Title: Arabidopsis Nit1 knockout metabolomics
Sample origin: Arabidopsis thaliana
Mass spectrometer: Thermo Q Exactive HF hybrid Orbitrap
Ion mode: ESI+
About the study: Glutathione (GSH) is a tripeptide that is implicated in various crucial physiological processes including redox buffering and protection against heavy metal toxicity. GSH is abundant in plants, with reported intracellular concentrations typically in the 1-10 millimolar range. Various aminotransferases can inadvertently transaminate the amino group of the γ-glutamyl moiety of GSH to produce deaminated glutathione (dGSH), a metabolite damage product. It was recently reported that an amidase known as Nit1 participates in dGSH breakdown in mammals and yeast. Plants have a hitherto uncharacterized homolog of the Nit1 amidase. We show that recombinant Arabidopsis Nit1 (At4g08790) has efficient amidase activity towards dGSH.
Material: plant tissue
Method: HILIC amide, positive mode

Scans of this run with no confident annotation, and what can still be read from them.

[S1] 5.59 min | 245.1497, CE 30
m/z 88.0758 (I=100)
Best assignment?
Likely formula C11H20N2O4 ([M+H]+, ion C11H21N2O4+). Likely class: Carboxylic acids and derivatives.

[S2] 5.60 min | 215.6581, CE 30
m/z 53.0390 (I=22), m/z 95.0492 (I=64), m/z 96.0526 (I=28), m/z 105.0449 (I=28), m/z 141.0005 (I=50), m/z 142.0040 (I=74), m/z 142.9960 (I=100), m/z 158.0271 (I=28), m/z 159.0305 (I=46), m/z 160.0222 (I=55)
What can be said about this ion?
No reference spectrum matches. No formula scored well.

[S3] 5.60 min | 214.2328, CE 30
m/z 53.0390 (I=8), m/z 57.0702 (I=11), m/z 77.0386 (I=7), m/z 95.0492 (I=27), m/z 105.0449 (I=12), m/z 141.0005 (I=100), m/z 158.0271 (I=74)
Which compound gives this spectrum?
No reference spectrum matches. No formula scored well. The spectrum may be mixed.

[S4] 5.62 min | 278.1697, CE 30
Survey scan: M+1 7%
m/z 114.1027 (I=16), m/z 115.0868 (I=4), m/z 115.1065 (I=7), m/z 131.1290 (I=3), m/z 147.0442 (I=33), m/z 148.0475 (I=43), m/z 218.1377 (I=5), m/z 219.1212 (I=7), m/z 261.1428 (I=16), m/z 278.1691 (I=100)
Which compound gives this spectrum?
Composition C14H21N4O2+; not identified further. What was isolated is the M+1 isotope of that ion.

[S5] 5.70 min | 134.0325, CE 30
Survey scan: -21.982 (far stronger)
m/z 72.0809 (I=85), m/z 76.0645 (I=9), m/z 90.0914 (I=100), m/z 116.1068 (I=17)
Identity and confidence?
Composition C4H5N3NaO+; not identified further. This ion alone may not settle the call.

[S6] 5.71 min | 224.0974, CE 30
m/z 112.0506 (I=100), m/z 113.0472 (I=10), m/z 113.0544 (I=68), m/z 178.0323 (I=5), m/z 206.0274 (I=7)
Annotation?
Composition C8H11N6O2+; not identified further. What was isolated is the M+1 isotope of that ion.

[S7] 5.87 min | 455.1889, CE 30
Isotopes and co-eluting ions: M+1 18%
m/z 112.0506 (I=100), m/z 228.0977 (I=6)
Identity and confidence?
Likely Deoxycytidine, N=c1ccn(C2CC(O)C(CO)O2)c(O)n1 (C9H13N3O4, [2M+H]+). Likely class: Pyrimidine nucleosides. This ion alone may not settle the call.

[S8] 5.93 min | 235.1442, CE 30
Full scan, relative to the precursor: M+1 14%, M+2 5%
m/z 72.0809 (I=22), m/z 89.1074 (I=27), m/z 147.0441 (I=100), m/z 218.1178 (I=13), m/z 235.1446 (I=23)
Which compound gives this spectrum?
Likely Coumaroyl putrescin, NCCCCNC(=O)C=Cc1ccc(O)cc1 (C13H18N2O2, [M+H]+). Likely class: Cinnamic acids and derivatives.
Chance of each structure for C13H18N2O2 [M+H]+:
Coumaroyl putrescin, NCCCCNC(=O)C=Cc1ccc(O)cc1 0.90
other 0.10
